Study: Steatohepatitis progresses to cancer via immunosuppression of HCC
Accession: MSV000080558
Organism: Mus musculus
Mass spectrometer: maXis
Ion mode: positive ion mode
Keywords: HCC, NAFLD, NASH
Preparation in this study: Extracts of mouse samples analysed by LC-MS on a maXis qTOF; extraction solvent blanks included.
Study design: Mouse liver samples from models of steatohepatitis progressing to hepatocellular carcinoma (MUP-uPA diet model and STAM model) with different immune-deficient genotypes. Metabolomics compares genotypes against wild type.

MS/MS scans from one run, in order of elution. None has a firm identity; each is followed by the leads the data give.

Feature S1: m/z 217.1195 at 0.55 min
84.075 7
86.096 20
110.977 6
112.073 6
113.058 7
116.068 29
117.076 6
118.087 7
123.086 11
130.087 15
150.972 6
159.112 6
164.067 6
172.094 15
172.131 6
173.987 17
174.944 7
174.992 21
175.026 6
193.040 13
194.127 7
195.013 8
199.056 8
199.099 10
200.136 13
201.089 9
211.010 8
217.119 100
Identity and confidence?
By mass alone: 130.087 C6H12NO2+, 118.087 C5H12NO2+, 86.096 C5H12N+.

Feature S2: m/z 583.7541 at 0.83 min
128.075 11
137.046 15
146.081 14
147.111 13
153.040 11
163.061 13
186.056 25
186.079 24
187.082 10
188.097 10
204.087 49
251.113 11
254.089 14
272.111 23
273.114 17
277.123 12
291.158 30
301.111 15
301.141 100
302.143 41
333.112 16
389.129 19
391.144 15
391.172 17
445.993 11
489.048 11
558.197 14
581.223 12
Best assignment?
By mass alone: 146.081 C6H12NO3+, 137.046 C5H5N4O+.

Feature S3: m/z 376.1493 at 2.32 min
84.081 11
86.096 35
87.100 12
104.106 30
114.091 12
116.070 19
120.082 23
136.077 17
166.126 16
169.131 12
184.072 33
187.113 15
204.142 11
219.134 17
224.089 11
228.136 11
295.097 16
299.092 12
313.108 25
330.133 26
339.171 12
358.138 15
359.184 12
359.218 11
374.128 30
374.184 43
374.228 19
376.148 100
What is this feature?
Mass differences fit H2O to 358.138. By mass alone: 104.106 C5H14NO+, 86.096 C5H12N+, 84.081 C5H10N+.
